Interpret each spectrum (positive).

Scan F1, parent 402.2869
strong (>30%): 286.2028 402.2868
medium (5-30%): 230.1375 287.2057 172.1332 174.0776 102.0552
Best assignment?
Tentatively butyl 3-[bis(3-butoxy-3-oxopropyl)amino]propanoate, CCCCOC(=O)CCN(CCC(=O)OCCCC)CCC(=O)OCCCC (C21H39NO6, [M+H]+). Retention 4.0 min.
Candidates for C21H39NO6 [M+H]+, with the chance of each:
52% butyl 3-[bis(3-butoxy-3-oxopropyl)amino]propanoate, CCCCOC(=O)CCN(CCC(=O)OCCCC)CCC(=O)OCCCC
9% CC(C)COC(=O)CCN(CCC(=O)OCC(C)C)CCC(=O)OCC(C)C
39% something else
Peak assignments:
402.2868 = C21H40NO6+ precursor
286.2028 = C15H28NO4+
230.1375 = C11H20NO4+
172.1332 = C9H18NO2+
102.0552 = C4H8NO2+

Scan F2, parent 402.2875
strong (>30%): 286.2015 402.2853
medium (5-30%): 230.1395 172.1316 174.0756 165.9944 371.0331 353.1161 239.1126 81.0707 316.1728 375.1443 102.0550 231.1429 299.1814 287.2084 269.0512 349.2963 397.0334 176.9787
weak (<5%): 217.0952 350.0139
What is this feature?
Low-mass fragments fit 102.0550 C4H8NO2+, 81.0707 C6H9+. Retention 4.0 min.

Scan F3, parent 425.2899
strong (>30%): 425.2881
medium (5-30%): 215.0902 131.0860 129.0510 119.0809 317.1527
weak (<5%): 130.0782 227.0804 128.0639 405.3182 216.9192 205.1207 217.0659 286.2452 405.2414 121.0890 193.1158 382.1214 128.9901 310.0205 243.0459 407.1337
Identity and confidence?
Tentative composition C24H41O6+. Retention 4.1 min.

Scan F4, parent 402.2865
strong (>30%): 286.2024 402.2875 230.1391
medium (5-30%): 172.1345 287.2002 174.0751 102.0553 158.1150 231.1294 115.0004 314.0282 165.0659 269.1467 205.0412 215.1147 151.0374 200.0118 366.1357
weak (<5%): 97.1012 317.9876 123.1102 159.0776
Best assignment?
Tentatively butyl 3-[bis(3-butoxy-3-oxopropyl)amino]propanoate, CCCCOC(=O)CCN(CCC(=O)OCCCC)CCC(=O)OCCCC (C21H39NO6, [M+H]+). Retention 4.0 min.
Candidates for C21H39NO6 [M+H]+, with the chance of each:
50% butyl 3-[bis(3-butoxy-3-oxopropyl)amino]propanoate, CCCCOC(=O)CCN(CCC(=O)OCCCC)CCC(=O)OCCCC
9% CC(C)COC(=O)CCN(CCC(=O)OCC(C)C)CCC(=O)OCC(C)C
41% something else
Peak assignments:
402.2875 = C21H40NO6+ precursor
287.2002 = C19H27O2+
286.2024 = C15H28NO4+
230.1391 = C11H20NO4+
174.0751 = C7H12NO4+
102.0553 = C4H8NO2+
97.1012 = C7H13+

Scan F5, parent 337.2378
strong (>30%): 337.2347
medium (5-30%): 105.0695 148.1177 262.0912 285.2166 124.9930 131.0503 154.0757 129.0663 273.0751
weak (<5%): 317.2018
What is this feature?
C20H33O4+; most likely C20H32O4 as [M+H]+. No structure assigned. Retention 4.0 min.

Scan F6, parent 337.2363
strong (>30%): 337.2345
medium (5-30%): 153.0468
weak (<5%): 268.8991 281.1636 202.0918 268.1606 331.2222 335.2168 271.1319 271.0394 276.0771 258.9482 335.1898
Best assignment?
Tentative composition C20H33O4+. This scan alone may not settle the call. Retention 4.0 min.

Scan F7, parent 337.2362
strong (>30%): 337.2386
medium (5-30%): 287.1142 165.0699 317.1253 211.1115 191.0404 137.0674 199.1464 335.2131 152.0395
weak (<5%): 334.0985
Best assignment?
Tentative composition C20H33O4+. This scan alone may not settle the call. Retention 4.0 min.

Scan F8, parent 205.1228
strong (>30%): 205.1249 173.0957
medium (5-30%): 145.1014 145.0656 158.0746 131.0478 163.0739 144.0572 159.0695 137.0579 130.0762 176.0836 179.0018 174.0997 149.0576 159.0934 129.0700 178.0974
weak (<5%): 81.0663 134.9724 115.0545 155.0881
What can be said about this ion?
Losses from the precursor: CH4O to 173.0957, C2H4O2 to 145.1014. Ranked ion formulas (unconfirmed): C13H17O2+ (score 0.73, explains 42%). Under C13H17O2+: peaks explained: 173.0957 C12H13O+, 145.1014 C11H13+, 145.0656 C10H9O+, 129.0700 C10H9+, 115.0545 C9H7+. Retention 4.1 min.
